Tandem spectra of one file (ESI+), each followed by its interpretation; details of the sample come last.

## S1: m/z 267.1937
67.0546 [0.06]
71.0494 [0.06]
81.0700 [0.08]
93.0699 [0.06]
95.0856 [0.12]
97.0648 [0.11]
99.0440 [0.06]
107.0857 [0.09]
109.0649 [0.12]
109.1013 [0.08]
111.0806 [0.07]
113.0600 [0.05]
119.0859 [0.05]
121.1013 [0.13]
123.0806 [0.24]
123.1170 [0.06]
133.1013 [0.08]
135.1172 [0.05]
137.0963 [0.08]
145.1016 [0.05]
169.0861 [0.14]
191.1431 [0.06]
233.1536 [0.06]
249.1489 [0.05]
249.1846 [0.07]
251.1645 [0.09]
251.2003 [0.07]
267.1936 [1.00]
Ion formula probably C14H28NaO3+. This ion alone may not settle the call. tR 221 s.
Peak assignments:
- 67.0546 C5H7+
- 71.0494 C4H7O+
- 81.0700 C6H9+
- 93.0699 C7H9+
- 95.0856 C7H11+
- 97.0648 C6H9O+
- 99.0440 C5H7O2+
- 107.0857 C8H11+
- 109.0649 C7H9O+
- 109.1013 C8H13+
- 111.0806 C7H11O+
- 113.0600 C6H9O2+
- 119.0859 C9H11+
- 121.1013 C9H13+
- 123.1170 C9H15+
- 133.1013 C10H13+
- 135.1172 C10H15+
- 137.0963 C9H13O+
- 267.1936 C14H28NaO3+ (precursor)

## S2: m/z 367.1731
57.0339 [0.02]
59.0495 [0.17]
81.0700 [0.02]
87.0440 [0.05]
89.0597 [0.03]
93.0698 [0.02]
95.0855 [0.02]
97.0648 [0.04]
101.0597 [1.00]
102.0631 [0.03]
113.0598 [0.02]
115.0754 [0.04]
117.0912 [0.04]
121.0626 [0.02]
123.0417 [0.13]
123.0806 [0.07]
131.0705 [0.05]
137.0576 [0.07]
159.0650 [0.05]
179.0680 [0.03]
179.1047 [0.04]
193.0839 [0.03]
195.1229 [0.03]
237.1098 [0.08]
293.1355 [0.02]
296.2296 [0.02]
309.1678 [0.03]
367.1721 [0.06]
Ion C17H28NaO7+, likely [M+Na]+ of C17H28O7; structure open. This ion alone may not settle the call. tR 223 s.
Peak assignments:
- 59.0495 C3H7O+
- 87.0440 C4H7O2+
- 97.0648 C6H9O+
- 101.0597 C5H9O2+
- 115.0754 C6H11O2+
- 123.0417 C5H8NaO2+
- 131.0705 C6H11O3+
- 137.0576 C6H10NaO2+
- 159.0650 C7H11O4+
- 237.1098 C11H18NaO4+
- 367.1721 C17H28NaO7+ (precursor)

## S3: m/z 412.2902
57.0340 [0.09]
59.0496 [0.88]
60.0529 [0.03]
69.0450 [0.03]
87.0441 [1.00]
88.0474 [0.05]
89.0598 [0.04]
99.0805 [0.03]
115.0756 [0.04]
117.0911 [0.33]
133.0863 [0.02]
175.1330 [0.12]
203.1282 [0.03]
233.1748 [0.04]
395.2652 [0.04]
Ion formula probably C19H42NO8+. tR 240 s.
Possible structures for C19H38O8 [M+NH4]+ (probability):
- CC(COC(C)COC(C)COC(C)COC(C)COC(C)CO)OC=O (in silico), p=10%
- CC(O)COC(C)COC(C)COC(C)COC(C)COC(C)COC=O (in silico), p=6%
- something else, p=84%
Peak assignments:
- 57.0340 C3H5O+
- 59.0496 C3H7O+
- 87.0441 C4H7O2+
- 89.0598 C4H9O2+
- 115.0756 C6H11O2+
- 117.0911 C6H13O2+
- 175.1330 C9H19O3+
- 233.1748 C12H25O4+

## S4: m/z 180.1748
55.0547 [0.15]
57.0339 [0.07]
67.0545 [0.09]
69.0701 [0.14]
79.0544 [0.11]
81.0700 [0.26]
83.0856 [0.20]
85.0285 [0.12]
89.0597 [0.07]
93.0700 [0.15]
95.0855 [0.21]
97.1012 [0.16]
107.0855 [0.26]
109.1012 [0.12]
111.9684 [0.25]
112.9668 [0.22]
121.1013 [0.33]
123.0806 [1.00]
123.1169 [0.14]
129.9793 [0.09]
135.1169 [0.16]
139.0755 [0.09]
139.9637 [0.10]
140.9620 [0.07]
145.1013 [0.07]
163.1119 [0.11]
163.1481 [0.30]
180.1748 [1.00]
The ion is C12H22N+. Possibly formed in the source. tR 228 s.
Peak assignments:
- 55.0547 C4H7+
- 67.0545 C5H7+
- 69.0701 C5H9+
- 79.0544 C6H7+
- 81.0700 C6H9+ loss of C6H13N
- 83.0856 C6H11+ loss of C6H11N
- 93.0700 C7H9+ loss of C5H13N
- 95.0855 C7H11+ loss of C5H11N
- 97.1012 C7H13+ loss of C5H9N
- 107.0855 C8H11+ loss of C4H11N
- 109.1012 C8H13+ loss of C4H9N
- 121.1013 C9H13+ loss of C3H9N
- 123.1169 C9H15+ loss of C3H7N
- 135.1169 C10H15+ loss of C2H7N
- 163.1481 C12H19+ loss of NH3
- 180.1748 C12H22N+ (precursor)

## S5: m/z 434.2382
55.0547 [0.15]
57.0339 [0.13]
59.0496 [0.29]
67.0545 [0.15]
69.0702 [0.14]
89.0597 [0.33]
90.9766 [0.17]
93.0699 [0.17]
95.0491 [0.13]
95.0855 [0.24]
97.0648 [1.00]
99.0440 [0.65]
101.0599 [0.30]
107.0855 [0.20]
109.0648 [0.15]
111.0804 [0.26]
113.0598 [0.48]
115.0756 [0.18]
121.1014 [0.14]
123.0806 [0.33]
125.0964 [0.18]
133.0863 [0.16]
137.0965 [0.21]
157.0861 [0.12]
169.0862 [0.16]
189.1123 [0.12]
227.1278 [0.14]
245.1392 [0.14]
Ion formula probably C20H36NO9+. tR 239 s.
Peak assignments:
- 55.0547 C4H7+
- 57.0339 C3H5O+
- 59.0496 C3H7O+
- 67.0545 C5H7+
- 69.0702 C5H9+
- 89.0597 C4H9O2+
- 93.0699 C7H9+
- 95.0491 C6H7O+
- 95.0855 C7H11+
- 97.0648 C6H9O+
- 99.0440 C5H7O2+
- 101.0599 C5H9O2+
- 107.0855 C8H11+
- 109.0648 C7H9O+
- 111.0804 C7H11O+
- 113.0598 C6H9O2+
- 115.0756 C6H11O2+
- 121.1014 C9H13+
- 125.0964 C8H13O+
- 133.0863 C6H13O3+
- 137.0965 C9H13O+
- 157.0861 C8H13O3+
- 169.0862 C9H13O3+
- 189.1123 C9H17O4+
- 227.1278 C12H19O4+
- 245.1392 C12H21O5+

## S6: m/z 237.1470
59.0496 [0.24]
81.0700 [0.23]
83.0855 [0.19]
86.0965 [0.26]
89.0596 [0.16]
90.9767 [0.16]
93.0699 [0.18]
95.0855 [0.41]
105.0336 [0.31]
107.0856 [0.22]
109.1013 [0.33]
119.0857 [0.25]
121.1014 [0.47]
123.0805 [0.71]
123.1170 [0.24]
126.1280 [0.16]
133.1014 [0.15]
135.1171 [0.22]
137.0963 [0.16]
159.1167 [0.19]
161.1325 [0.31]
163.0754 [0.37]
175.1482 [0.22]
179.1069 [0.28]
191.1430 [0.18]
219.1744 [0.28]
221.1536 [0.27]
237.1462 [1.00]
Low-mass fragments fit 161.1325 C12H17+, 159.1167 C12H15+, 137.0963 C9H13O+, 135.1171 C10H15+, 133.1014 C10H13+, 126.1280 C8H16N+, 123.1170 C9H15+, 121.1014 C9H13+, 119.0857 C9H11+, 109.1013 C8H13+, 107.0856 C8H11+, 95.0855 C7H11+, 93.0699 C7H9+, 89.0596 C4H9O2+, 86.0965 C5H12N+, 83.0855 C6H11+, 81.0700 C6H9+, 59.0496 C3H7O+. Formula: undetermined. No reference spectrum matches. tR 237 s.

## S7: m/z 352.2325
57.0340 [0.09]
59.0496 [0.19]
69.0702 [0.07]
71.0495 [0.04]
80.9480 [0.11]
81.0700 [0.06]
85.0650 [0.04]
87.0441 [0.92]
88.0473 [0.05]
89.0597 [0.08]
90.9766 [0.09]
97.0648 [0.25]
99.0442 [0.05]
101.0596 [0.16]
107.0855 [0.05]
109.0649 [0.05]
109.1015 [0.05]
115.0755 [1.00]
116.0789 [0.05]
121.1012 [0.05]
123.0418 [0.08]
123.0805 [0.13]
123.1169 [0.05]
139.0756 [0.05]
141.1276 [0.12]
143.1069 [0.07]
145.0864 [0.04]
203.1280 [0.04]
Ion formula probably C16H34NO7+. tR 228 s.
Peak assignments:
- 57.0340 C3H5O+
- 59.0496 C3H7O+
- 69.0702 C5H9+
- 71.0495 C4H7O+
- 81.0700 C6H9+
- 85.0650 C5H9O+
- 87.0441 C4H7O2+
- 89.0597 C4H9O2+
- 97.0648 C6H9O+
- 99.0442 C5H7O2+
- 101.0596 C5H9O2+
- 107.0855 C8H11+
- 109.0649 C7H9O+
- 109.1015 C8H13+
- 115.0755 C6H11O2+
- 121.1012 C9H13+
- 123.1169 C9H15+
- 139.0756 C8H11O2+
- 141.1276 C9H17O+
- 143.1069 C8H15O2+
- 145.0864 C7H13O3+
- 203.1280 C10H19O4+

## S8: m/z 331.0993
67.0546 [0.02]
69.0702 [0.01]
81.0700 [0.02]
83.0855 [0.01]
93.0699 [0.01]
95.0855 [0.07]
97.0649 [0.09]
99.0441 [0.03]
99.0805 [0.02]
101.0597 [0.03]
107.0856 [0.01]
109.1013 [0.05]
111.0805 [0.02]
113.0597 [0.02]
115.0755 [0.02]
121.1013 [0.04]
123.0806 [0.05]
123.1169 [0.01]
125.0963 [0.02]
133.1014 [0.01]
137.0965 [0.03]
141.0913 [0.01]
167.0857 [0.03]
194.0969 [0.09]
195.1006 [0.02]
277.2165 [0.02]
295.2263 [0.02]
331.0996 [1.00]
Low-mass fragments fit 141.0913 C8H13O2+, 137.0965 C9H13O+, 133.1014 C10H13+, 125.0963 C8H13O+, 123.1169 C9H15+, 121.1013 C9H13+, 115.0755 C6H11O2+, 113.0597 C6H9O2+, 111.0805 C7H11O+, 109.1013 C8H13+, 107.0856 C8H11+, 101.0597 C5H9O2+, 99.0805 C6H11O+, 99.0441 C5H7O2+, 97.0649 C6H9O+, 95.0855 C7H11+, 93.0699 C7H9+, 83.0855 C6H11+, 81.0700 C6H9+, 69.0702 C5H9+, 67.0546 C5H7+. Formula candidates: C16H13F2N4O2+ (score 0.10, explains 92%). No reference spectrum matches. tR 240 s.

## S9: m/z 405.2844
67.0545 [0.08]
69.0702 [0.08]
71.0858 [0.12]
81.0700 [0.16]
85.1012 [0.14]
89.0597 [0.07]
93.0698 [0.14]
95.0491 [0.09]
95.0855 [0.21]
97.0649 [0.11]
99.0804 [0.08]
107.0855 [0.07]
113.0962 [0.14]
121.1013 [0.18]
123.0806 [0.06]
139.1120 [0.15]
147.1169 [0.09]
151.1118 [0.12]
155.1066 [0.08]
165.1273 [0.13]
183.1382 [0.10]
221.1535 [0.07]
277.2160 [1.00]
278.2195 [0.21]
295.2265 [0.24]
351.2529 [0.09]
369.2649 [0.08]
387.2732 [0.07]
Tentatively the lipid MG 18:1;O3 (C21H40O7, [M+H]+). tR 233 s.
Peak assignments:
- 67.0545 C5H7+
- 69.0702 C5H9+
- 71.0858 C5H11+
- 81.0700 C6H9+
- 85.1012 C6H13+
- 89.0597 C4H9O2+
- 93.0698 C7H9+
- 95.0491 C6H7O+
- 95.0855 C7H11+
- 97.0649 C6H9O+
- 99.0804 C6H11O+
- 107.0855 C8H11+
- 113.0962 C7H13O+
- 121.1013 C9H13+
- 139.1120 C9H15O+
- 147.1169 C11H15+
- 151.1118 C10H15O+
- 155.1066 C9H15O2+
- 165.1273 C11H17O+
- 183.1382 C11H19O2+
- 221.1535 C14H21O2+
- 277.2160 C18H29O2+
- 295.2265 C18H31O3+
- 351.2529 C21H35O4+ loss of 3 H2O
- 369.2649 C21H37O5+ loss of 2 H2O
- 387.2732 C21H39O6+ loss of H2O

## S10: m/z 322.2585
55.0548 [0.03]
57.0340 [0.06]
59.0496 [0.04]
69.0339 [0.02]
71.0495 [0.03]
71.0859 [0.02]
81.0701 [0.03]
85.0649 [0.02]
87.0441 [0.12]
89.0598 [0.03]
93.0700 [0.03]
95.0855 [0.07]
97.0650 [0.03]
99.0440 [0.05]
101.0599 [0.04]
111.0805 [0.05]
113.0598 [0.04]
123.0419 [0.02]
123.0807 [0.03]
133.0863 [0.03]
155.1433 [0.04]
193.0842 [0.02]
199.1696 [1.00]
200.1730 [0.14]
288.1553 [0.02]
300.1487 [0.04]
The ion is C16H36NO5+. Much of the strong signal is not assigned to this ion. tR 231 s.

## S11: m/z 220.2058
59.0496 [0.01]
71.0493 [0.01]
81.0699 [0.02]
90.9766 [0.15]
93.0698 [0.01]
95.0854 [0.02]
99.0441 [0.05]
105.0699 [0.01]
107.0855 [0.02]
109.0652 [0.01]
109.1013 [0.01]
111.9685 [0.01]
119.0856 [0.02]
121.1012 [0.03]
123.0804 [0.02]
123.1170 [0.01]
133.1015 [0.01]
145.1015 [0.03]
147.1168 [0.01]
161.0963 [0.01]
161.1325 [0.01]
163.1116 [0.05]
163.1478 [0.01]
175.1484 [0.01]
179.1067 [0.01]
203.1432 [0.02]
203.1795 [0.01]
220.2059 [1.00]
Ion formula probably C15H26N+. tR 235 s.

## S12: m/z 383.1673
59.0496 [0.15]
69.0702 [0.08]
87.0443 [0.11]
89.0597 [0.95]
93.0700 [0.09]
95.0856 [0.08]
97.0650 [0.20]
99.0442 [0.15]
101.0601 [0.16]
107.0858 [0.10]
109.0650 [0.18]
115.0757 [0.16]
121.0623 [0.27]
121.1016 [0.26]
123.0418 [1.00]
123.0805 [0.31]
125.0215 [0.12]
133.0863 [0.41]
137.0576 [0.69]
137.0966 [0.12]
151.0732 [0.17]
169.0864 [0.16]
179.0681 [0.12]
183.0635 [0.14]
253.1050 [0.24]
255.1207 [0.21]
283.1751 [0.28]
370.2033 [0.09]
Ion formula probably C17H28NaO8+. tR 237 s.
Peak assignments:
- 59.0496 C3H7O+
- 69.0702 C5H9+
- 87.0443 C4H7O2+
- 89.0597 C4H9O2+
- 93.0700 C7H9+
- 95.0856 C7H11+
- 97.0650 C6H9O+
- 99.0442 C5H7O2+
- 101.0601 C5H9O2+
- 107.0858 C8H11+
- 109.0650 C7H9O+
- 115.0757 C6H11O2+
- 121.0623 C6H10NaO+
- 121.1016 C9H13+
- 123.0418 C5H8NaO2+
- 125.0215 C4H6NaO3+
- 133.0863 C6H13O3+
- 137.0576 C6H10NaO2+
- 137.0966 C9H13O+
- 151.0732 C7H12NaO2+
- 169.0864 C9H13O3+
- 179.0681 C8H12NaO3+
- 183.0635 C7H12NaO4+
- 253.1050 C11H18NaO5+
- 255.1207 C11H20NaO5+

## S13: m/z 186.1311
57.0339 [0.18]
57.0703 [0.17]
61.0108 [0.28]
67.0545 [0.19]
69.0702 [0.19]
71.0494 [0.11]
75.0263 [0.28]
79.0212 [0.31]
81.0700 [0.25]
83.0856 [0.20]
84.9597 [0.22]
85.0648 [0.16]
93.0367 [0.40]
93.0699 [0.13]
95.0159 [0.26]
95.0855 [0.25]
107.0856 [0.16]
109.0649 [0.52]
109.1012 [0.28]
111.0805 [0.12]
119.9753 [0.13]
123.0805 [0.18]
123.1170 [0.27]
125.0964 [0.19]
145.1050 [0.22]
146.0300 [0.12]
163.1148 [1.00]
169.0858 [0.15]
Low-mass fragments fit 123.1170 C9H15+, 109.1012 C8H13+, 95.0855 C7H11+, 83.0856 C6H11+, 81.0700 C6H9+, 69.0702 C5H9+, 67.0545 C5H7+, 57.0703 C4H9+. Formula: undetermined. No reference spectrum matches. tR 236 s.

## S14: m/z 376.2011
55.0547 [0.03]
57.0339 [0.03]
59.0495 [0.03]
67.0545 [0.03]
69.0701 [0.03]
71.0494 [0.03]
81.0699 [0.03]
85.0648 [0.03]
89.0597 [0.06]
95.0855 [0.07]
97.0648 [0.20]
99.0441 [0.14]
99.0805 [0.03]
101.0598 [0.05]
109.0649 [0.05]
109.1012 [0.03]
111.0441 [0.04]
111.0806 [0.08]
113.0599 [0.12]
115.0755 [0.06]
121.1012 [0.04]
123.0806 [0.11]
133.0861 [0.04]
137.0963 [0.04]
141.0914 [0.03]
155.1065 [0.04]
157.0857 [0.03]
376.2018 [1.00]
Low-mass fragments fit 157.0857 C8H13O3+, 155.1065 C9H15O2+, 141.0914 C8H13O2+, 137.0963 C9H13O+, 133.0861 C6H13O3+, 121.1012 C9H13+, 115.0755 C6H11O2+, 113.0599 C6H9O2+, 111.0806 C7H11O+, 111.0441 C6H7O2+, 109.1012 C8H13+, 109.0649 C7H9O+, 101.0598 C5H9O2+, 99.0805 C6H11O+, 99.0441 C5H7O2+, 97.0648 C6H9O+, 95.0855 C7H11+, 89.0597 C4H9O2+, 85.0648 C5H9O+, 81.0699 C6H9+, 71.0494 C4H7O+, 69.0701 C5H9+, 67.0545 C5H7+, 59.0495 C3H7O+, 57.0339 C3H5O+, 55.0547 C4H7+. Formula: undetermined. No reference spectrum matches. tR 224 s.

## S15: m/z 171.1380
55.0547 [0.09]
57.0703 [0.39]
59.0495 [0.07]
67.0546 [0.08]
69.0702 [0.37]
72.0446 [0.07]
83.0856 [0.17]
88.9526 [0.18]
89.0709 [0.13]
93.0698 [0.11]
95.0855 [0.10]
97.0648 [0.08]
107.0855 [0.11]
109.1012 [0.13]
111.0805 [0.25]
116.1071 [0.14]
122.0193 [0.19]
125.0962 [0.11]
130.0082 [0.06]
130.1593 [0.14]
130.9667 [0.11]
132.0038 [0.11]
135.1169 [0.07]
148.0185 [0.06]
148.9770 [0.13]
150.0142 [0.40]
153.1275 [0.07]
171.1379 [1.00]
Ion C10H19O2+, likely [M+H]+ of C10H18O2; structure open. tR 238 s.
Peak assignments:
- 55.0547 C4H7+
- 57.0703 C4H9+
- 59.0495 C3H7O+
- 67.0546 C5H7+
- 69.0702 C5H9+
- 83.0856 C6H11+ loss of C4H8O2
- 93.0698 C7H9+ loss of C3H10O2
- 95.0855 C7H11+ loss of C3H8O2
- 97.0648 C6H9O+ loss of C4H10O
- 107.0855 C8H11+ loss of C2H8O2
- 109.1012 C8H13+ loss of C2H6O2
- 111.0805 C7H11O+ loss of C3H8O
- 125.0962 C8H13O+ loss of C2H6O
- 135.1169 C10H15+ loss of 2 H2O
- 153.1275 C10H17O+ loss of H2O
- 171.1379 C10H19O2+ (precursor)

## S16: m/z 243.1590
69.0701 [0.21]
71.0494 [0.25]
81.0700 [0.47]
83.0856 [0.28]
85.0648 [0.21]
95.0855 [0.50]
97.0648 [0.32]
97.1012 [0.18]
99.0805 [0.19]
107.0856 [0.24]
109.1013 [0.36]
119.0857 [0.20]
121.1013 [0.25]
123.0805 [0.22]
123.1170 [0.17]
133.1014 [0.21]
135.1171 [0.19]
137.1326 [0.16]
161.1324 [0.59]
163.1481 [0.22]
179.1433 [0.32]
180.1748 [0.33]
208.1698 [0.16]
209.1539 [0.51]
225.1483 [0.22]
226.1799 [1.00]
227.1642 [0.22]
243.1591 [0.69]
The ion is C13H23O4+. tR 235 s.
Peak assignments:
- 69.0701 C5H9+
- 71.0494 C4H7O+
- 81.0700 C6H9+
- 83.0856 C6H11+
- 85.0648 C5H9O+
- 95.0855 C7H11+
- 97.0648 C6H9O+
- 97.1012 C7H13+
- 99.0805 C6H11O+
- 107.0856 C8H11+
- 109.1013 C8H13+
- 119.0857 C9H11+
- 121.1013 C9H13+
- 123.1170 C9H15+
- 133.1014 C10H13+
- 135.1171 C10H15+
- 137.1326 C10H17+
- 161.1324 C12H17+ loss of CH6O4
- 163.1481 C12H19+ loss of CH4O4
- 179.1433 C12H19O+ loss of CH2O2 + H2O
- 225.1483 C13H21O3+ loss of H2O
- 243.1591 C13H23O4+ (precursor)

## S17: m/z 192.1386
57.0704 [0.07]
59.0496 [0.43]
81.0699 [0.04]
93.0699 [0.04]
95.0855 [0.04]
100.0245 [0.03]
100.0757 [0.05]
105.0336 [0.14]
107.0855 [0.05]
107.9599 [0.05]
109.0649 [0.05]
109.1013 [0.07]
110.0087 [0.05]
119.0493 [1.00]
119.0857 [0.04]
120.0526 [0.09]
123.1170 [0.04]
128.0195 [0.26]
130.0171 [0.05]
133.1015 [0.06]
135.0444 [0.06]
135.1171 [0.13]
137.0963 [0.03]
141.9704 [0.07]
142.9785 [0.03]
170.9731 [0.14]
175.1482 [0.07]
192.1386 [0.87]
The ion is C12H18NO+. Class: Benzene and substituted derivatives. This scan alone may not settle the call. tR 222 s.
Peak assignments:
- 57.0704 C4H9+
- 59.0496 C3H7O+
- 95.0855 C7H11+ loss of C5H7NO
- 100.0757 C5H10NO+ loss of C7H8
- 105.0336 C7H5O+ loss of C5H13N
- 107.0855 C8H11+ loss of C4H7NO
- 109.0649 C7H9O+ loss of C5H9N
- 109.1013 C8H13+ loss of C4H5NO
- 119.0493 C8H7O+ loss of C4H11N
- 119.0857 C9H11+ loss of C3H7NO
- 133.1015 C10H13+ loss of C2H5NO
- 135.1171 C10H15+ loss of C2H3NO
- 192.1386 C12H18NO+ (precursor)

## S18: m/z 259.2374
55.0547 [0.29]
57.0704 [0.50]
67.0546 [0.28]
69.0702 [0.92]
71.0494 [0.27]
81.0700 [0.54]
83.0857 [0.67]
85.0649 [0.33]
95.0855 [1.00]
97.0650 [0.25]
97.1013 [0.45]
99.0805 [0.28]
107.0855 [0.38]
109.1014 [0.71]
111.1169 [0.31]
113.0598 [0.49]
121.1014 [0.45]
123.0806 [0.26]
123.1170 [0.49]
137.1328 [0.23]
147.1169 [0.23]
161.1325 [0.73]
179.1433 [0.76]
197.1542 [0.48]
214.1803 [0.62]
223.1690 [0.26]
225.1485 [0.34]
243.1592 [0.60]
Neutral losses: C2H7N to 214.1803. Low-mass fragments fit 111.1169 C8H15+, 99.0805 C6H11O+, 97.1013 C7H13+, 85.0649 C5H9O+, 83.0857 C6H11+, 71.0494 C4H7O+, 69.0702 C5H9+, 57.0704 C4H9+, 55.0547 C4H7+. Formula candidates: C14H31N2O2+ (score 0.10, explains 74%). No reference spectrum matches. tR 219 s.

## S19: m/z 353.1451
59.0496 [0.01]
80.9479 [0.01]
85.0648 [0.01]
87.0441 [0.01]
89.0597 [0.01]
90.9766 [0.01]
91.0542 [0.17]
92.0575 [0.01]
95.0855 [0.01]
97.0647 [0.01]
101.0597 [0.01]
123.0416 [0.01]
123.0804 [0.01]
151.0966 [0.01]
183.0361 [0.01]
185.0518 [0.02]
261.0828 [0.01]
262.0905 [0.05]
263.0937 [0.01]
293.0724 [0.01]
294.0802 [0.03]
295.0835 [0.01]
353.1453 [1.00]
Likely Benzyltriphenylphosphonium, c1ccc(C[P+](c2ccccc2)(c2ccccc2)c2ccccc2)cc1 (C25H22P, [M]+). tR 238 s.

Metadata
Run details: blank injection
MassIVE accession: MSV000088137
